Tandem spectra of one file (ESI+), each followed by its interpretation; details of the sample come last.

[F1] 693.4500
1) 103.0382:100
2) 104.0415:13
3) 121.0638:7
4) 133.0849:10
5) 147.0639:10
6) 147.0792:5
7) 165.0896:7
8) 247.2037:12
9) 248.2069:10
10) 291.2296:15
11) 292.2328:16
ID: Small ions: 133.0849 C6H13O3+, 121.0638 C8H9O+, 103.0382 C4H7O3+. No formula scored well. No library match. Elutes at 15.7 min.

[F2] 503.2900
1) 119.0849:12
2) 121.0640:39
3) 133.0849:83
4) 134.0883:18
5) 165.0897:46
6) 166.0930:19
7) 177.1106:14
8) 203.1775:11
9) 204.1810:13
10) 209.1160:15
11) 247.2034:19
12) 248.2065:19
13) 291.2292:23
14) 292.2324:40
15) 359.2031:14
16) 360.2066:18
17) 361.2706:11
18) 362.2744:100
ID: Small ions: 133.0849 C6H13O3+, 121.0640 C8H9O+, 119.0849 C9H11+. Often a marker: 133.0849 (polyethylene glycol unit); isomers are possible. No formula scored well. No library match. Elutes at 15.7 min.

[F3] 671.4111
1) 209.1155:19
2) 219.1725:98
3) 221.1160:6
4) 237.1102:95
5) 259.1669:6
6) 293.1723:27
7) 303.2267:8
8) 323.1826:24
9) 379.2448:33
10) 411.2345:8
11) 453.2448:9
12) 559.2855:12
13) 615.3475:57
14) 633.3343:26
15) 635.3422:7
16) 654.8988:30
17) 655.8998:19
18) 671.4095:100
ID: Tentative composition C39H59O9+. Confidence 0.61. Elutes at 17.2 min.
Ranked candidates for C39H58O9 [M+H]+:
- CC(C)(C)c1cc(CCC(=O)OCC(CO)(CO)COC(=O)C(=O)Cc2cc(C(C)(C)C)c(O)c(C(C)(C)C)c2)cc(C(C)(C)C)c1O (in silico): 0.13
- something else: 0.87
Fragment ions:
- 671.4095 precursor
- 615.3475 C35H51O9+ loss of C4H8
- 559.2855 C31H43O9+ loss of C8H16
- 453.2448 C24H37O8+
- 411.2345 C22H35O7+
- 379.2448 C22H35O5+
- 323.1826 C18H27O5+
- 293.1723 C17H25O4+
- 259.1669 C17H23O2+
- 237.1102 C13H17O4+
- 221.1160 C13H17O3+
- 219.1725 C15H23O+
- 209.1155 C12H17O3+

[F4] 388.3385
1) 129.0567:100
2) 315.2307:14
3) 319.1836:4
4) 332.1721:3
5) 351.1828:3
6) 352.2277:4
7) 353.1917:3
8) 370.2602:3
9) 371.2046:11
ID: Tentative formulas, best first: C22H46NO4+ 0.15. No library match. Elutes at 18.4 min.

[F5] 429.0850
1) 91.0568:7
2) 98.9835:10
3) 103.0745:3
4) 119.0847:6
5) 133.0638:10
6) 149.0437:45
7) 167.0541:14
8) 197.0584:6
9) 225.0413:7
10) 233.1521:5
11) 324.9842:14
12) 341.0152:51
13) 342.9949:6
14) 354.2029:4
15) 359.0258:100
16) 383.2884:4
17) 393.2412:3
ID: Reads as siloxane background ion. Confidence 0.95. Elutes at 18.4 min.

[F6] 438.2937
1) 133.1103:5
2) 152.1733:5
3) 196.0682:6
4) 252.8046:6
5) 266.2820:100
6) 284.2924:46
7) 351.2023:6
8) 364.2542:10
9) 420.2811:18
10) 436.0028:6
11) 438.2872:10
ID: Tentative composition C21H45NO6P+. Another ion of the same compound would help confirm this. Confidence 0.57. Elutes at 19.8 min.
Fragment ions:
- 284.2924 C18H38NO+ loss of C3H7O5P
- 266.2820 C18H36N+ loss of C3H9O6P

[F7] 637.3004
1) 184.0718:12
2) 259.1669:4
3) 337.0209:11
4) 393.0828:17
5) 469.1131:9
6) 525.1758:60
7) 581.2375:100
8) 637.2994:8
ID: Neutral losses: C4H8 to 581.2375. Tentative formulas, best first: C29H49O15+ 0.80. Top candidate: [M+H]+ of C29H48O15. Assuming C29H49O15+: main product ions: 581.2375 C25H41O15+, 525.1758 C21H33O15+, 469.1131 C17H25O15+, 393.0828 C11H21O15+, 337.0209 C7H13O15+. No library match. Elutes at 24.8 min.

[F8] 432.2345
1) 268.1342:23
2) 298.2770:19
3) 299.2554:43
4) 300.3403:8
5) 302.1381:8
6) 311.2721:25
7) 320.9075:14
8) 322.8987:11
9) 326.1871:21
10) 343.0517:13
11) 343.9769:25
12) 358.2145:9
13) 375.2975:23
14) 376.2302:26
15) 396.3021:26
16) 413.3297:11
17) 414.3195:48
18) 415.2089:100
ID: Tentative composition C24H34NO6+. Elutes at 25.8 min.

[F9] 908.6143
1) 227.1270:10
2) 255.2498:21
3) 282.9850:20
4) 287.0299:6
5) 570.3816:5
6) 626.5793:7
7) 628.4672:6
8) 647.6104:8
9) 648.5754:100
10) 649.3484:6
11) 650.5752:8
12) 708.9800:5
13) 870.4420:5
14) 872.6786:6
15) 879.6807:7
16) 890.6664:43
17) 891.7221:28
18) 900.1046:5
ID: A weak lead: PI 38:2, C47H87O13P, [M+NH4]+. Elutes at 29.1 min.

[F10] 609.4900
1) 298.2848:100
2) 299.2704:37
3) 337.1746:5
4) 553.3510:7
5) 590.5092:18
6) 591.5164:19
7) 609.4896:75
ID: Tentative formulas, best first: C33H69O9+ 0.19. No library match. Elutes at 30.3 min.

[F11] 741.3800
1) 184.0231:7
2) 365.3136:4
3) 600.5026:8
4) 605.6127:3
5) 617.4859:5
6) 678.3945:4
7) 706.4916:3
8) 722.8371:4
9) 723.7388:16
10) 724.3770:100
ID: Tentative composition C42H53N4O8+. Confidence 0.55. Elutes at 32.8 min.
Ranked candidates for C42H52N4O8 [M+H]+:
- CC=CC(O)C(C)(C)C1CC=CC2NC2C=CC=Cc2nc(co2)C(=O)OC(C(C)(C)C(O)C=CC)CC=CC2NC2C=CC=Cc2nc(co2)C(=O)O1: 0.08
- CC=CC(O)C(C)(C)C1CC=CC2CC(=CC=Cc3nc(co3)C(=O)OC(C(C)(C)C(O)C=CC)CC=CC3NC3C=CC=Cc3nc(co3)C(=O)O1)N2: 0.03
- something else: 0.89
Fragment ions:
- 724.3770 C42H52N4O7+•
- 184.0231 C7H6NO5+

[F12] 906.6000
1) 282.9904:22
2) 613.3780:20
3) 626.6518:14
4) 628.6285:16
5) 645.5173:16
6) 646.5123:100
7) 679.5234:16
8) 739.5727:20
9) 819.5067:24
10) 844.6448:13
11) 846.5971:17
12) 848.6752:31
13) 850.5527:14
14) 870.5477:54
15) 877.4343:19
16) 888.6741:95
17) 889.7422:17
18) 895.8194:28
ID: Tentative composition C47H89NO13P+. Elutes at 33.6 min.

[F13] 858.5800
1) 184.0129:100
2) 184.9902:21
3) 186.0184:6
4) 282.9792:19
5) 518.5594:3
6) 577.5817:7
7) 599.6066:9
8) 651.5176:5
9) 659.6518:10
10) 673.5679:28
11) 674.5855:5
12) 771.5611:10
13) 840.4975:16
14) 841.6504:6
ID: Tentative composition C46H85NO11P+. Elutes at 34.9 min.

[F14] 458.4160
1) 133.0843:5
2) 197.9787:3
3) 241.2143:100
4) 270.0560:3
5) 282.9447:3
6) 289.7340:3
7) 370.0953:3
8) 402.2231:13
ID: Tentative composition C27H56NO4+. Class: Fatty Acyls. Confidence 0.87. Elutes at 40.8 min.
Fragment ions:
- 241.2143 C15H29O2+

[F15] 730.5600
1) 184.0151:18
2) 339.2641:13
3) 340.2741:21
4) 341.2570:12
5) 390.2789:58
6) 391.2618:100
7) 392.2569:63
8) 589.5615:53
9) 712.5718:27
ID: Tentative formulas, best first: C41H82NO5P2+ 0.15. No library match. Elutes at 48.8 min.

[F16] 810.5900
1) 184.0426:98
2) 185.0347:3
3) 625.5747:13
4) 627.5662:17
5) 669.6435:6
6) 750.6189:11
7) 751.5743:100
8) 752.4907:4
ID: Tentative composition C46H85NO8P+. This scan alone may not settle the call. Confidence 0.64. Elutes at 51.7 min.
Fragment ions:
- 627.5662 C42H75O3+ loss of C4H10NO5P

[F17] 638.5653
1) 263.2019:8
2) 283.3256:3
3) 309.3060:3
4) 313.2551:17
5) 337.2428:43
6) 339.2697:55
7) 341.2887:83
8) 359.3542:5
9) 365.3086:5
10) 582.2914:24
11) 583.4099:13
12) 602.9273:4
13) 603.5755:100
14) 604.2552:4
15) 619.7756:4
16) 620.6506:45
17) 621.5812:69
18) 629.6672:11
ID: Tentative composition C39H76NO5+. This scan alone may not settle the call. Much of the strong signal is not assigned to this ion. Elutes at 54.9 min.

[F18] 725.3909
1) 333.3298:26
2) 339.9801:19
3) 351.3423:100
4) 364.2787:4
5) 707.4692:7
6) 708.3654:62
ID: Neutral losses: NH3 to 708.3654. No formula scored well. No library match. Elutes at 55.2 min.

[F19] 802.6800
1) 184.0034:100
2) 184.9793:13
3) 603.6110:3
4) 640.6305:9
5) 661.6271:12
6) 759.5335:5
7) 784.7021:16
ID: Tentative composition C46H94N2O6P+. What was isolated is the M+1 isotope of that ion. Elutes at 56.2 min.

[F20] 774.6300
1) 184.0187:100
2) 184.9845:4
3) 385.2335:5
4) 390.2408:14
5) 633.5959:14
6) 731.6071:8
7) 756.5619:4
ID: Tentative composition C44H89NO7P+. This scan alone may not settle the call. Much of the strong signal is not assigned to this ion. Elutes at 61.9 min.

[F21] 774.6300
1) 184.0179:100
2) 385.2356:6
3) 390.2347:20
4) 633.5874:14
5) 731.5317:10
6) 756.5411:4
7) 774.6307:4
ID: Tentative composition C44H89NO7P+. Much of the strong signal is not assigned to this ion. Elutes at 64.5 min.

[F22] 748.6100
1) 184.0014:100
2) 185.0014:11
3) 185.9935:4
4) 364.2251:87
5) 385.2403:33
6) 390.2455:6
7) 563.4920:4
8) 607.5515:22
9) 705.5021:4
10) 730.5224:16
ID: Tentative composition C42H87NO7P+. Elutes at 64.5 min.

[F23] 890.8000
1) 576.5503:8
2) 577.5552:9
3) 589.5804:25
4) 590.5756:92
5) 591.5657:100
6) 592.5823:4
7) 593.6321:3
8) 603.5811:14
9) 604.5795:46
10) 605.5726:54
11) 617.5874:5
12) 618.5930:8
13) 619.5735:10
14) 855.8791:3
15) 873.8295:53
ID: Tentative composition C56H106NO6+. What was isolated is the M+2 isotope of that ion. Elutes at 68.3 min.

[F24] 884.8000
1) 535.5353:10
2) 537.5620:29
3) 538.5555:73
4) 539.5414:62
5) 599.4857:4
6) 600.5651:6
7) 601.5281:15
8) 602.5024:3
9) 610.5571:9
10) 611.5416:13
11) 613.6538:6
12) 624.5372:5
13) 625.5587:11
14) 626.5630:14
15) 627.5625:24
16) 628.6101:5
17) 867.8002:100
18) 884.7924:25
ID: Tentative composition C57H106NO5+. Another ion of the same compound would help confirm this. Elutes at 69.2 min.

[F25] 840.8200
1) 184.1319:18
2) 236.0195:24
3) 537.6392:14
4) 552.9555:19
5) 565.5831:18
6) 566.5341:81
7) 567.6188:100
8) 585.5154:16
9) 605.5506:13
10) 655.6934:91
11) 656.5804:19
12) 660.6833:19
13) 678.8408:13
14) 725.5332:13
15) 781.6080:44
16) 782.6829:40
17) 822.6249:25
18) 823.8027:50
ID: Tentative composition C53H108NO5+. What was isolated is the M+2 isotope of that ion. Elutes at 73.5 min.

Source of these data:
Source: Homo sapiens
MS platform: LTQ Orbitrap Velos
Preparation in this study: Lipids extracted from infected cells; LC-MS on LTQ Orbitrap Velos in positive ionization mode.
Treatment: icSARS-CoV delta ORF6 mutant infection
Dose: MOI 5
Time: 48 h post-infection
Method: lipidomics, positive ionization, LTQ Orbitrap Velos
Strain: 2B4
Material: cells
Data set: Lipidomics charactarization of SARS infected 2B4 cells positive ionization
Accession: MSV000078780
